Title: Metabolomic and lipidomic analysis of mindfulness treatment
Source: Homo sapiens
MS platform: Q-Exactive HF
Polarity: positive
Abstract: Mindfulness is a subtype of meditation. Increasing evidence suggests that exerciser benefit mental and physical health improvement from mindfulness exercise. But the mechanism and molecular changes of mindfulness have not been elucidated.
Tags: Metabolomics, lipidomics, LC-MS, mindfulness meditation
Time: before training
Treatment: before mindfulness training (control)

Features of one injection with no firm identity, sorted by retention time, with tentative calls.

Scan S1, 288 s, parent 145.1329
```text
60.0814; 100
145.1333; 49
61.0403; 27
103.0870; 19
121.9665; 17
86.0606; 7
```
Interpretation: Tentatively 1,3-Dipropan-2-ylurea, CC(C)NC(=O)NC(C)C or a related isomer (C7H16N2O, [M+H]+). Class: Organic carbonic acids and derivatives. Estimated probability 0.63.
Possible structures for C7H16N2O [M+H]+ (probability): 1,3-Dipropan-2-ylurea, CC(C)NC(=O)NC(C)C (40%) | something else (60%)

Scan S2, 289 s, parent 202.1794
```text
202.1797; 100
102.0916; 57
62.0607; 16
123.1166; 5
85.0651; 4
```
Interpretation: Tentatively 4-Hydroxy-1-(2-hydroxyethyl)-2,2,6,6-tetramethylpiperidine, CC1(C)CC(O)CC(C)(C)N1CCO or a related isomer (C11H23NO2, [M+H]+). Estimated probability 0.53.
Possible structures for C11H23NO2 [M+H]+ (probability): 4-Hydroxy-1-(2-hydroxyethyl)-2,2,6,6-tetramethylpiperidine, CC1(C)CC(O)CC(C)(C)N1CCO (39%) | 1-(2-hydroxyethyl)-2,2,5,6-tetramethylpiperidin-4-ol, CC1C(O)CC(C)(C)N(CCO)C1C (4%) | 1-(2-hydroxyethyl)-2,2,5,5-tetramethylpiperidin-4-ol, CC1(C)CN(CCO)C(C)(C)CC1O (4%) | something else (53%)

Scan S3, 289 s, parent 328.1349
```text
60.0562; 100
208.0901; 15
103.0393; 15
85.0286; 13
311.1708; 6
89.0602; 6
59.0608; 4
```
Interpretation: Low-mass fragments fit 103.0393 C4H7O3+, 89.0602 C4H9O2+, 85.0286 C4H5O2+.

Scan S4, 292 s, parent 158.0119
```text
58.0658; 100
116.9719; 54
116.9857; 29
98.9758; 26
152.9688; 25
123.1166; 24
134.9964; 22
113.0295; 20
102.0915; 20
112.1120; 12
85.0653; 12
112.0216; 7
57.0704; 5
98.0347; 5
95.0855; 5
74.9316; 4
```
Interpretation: Reads as inorganic or metal-containing ion. Estimated probability 0.80.

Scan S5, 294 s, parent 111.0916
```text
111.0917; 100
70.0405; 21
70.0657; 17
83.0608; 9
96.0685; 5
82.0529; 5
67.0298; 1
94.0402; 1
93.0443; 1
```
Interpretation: Ion formula probably C6H11N2+. Estimated probability 0.80.

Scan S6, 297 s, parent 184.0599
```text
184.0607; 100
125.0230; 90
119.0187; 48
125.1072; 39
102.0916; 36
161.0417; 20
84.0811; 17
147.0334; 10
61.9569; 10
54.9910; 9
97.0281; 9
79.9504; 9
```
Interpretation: C8H10NO4+; most likely C8H9NO4 as [M+H]+. No structure assigned.

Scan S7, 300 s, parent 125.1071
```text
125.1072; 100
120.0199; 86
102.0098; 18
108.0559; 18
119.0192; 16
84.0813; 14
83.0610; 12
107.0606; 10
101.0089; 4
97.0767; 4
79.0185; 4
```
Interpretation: Ion formula probably C7H13N2+. This spectrum alone may not be enough to confirm it.

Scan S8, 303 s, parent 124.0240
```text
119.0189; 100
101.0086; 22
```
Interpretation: Likely magnesium adduct ion: MgC4H6NO2+. This scan alone may not settle the call. Estimated probability 0.89.
